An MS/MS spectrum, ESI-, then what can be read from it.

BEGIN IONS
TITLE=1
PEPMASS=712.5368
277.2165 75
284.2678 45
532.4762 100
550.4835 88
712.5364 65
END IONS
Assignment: The ion is C40H74NO9-. Estimated probability 0.98. tR 10.3 min. CE 30.
Peak assignments: 277.2165 C18H29O2-; 550.4835 C34H64NO4-; 712.5364 C40H74NO9- precursor

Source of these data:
Organism: Ipomoea batatas
Instrument: Shimadzu LCMS-9030
Sample metadata: strain: Blesbok; material: leaves; extract: 80% methanol; method: reversed-phase C18, negative mode, Shimadzu LCMS-9030 qTOF; number: 1
Project: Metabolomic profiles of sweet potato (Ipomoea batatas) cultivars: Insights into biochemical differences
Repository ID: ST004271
